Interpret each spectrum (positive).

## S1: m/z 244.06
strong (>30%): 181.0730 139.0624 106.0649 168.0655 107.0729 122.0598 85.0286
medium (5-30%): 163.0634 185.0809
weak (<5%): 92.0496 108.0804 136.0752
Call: Small ions: 168.0655 C8H10NO3+, 122.0598 C7H8NO+, 106.0649 C7H8N+, 85.0286 C4H5O2+. tR 7.3 min.

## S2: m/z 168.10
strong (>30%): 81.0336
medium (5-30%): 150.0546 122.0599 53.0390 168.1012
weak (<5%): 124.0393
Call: Small ions: 122.0599 C7H8NO+, 81.0336 C5H5O+. tR 7.3 min.

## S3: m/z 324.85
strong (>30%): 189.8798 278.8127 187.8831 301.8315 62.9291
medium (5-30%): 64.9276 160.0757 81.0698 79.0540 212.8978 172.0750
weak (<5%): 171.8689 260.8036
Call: Reads as inorganic or metal-containing ion. tR 7.2 min.

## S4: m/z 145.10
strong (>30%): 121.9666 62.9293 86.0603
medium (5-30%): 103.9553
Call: Reads as inorganic or metal-containing ion. tR 7.2 min.

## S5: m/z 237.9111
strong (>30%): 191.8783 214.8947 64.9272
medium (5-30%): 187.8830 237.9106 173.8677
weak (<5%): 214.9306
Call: Reads as inorganic or metal-containing ion. tR 7.2 min.

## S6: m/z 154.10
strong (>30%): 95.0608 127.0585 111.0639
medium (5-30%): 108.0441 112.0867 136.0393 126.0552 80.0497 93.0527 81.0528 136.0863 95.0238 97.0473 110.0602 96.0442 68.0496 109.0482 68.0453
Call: Unknown. tR 7.2 min.

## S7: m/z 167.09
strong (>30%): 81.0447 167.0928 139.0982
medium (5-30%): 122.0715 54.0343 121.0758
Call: Small ions: 54.0343 C3H4N+. tR 7.2 min.

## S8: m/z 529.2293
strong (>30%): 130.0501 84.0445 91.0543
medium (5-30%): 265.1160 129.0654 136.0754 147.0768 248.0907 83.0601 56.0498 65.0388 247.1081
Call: Small ions: 147.0768 C5H11N2O3+, 136.0754 C8H10NO+, 130.0501 C5H8NO3+, 129.0654 C5H9N2O2+, 91.0543 C7H7+, 84.0445 C4H6NO+, 83.0601 C4H7N2+, 65.0388 C5H5+, 56.0498 C3H6N+. tR 7.2 min.

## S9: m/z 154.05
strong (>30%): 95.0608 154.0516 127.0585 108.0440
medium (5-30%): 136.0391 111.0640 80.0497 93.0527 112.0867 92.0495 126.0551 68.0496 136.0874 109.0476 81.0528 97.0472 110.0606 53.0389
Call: Small ions: 126.0551 C6H8NO2+, 108.0440 C6H6NO+, 92.0495 C6H6N+, 80.0497 C5H6N+, 68.0496 C4H6N+, 53.0389 C4H5+. tR 7.2 min.

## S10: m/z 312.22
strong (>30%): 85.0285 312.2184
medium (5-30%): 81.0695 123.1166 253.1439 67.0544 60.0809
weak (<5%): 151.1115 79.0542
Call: Small ions: 123.1166 C9H15+, 85.0285 C4H5O2+, 81.0695 C6H9+, 67.0544 C5H7+, 60.0809 C3H10N+. tR 7.2 min.

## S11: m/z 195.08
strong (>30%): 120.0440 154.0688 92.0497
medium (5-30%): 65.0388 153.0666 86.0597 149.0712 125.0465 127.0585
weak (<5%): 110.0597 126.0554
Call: Small ions: 86.0597 C4H8NO+, 65.0388 C5H5+. tR 7.3 min.

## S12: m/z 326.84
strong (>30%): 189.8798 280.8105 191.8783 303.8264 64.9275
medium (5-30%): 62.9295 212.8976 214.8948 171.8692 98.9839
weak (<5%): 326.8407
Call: Reads as inorganic or metal-containing ion. tR 7.2 min.

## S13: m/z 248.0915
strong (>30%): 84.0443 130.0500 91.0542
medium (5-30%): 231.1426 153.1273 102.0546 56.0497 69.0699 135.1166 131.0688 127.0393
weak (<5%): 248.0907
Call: Small ions: 130.0500 C5H8NO3+, 127.0393 C6H7O3+, 102.0546 C4H8NO2+, 91.0542 C7H7+, 84.0443 C4H6NO+, 69.0699 C5H9+, 56.0497 C3H6N+. tR 7.2 min.

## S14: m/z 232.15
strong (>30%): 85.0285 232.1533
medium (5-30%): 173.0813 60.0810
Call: Small ions: 60.0810 C3H10N+. tR 7.3 min.

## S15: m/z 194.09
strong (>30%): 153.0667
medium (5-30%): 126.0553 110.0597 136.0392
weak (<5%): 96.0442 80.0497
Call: Small ions: 126.0553 C6H8NO2+, 110.0597 C6H8NO+. tR 7.2 min.

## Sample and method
Sample origin: Homo sapiens
Acquired on: Q Exactive
This injection: extract: chloroform/methanol/water (1:3:1); smoking: NonSmoker; material: urine; clinical group: resistant hypertension patients; method: pHILIC, Q Exactive, positive mode MS/MS
Title: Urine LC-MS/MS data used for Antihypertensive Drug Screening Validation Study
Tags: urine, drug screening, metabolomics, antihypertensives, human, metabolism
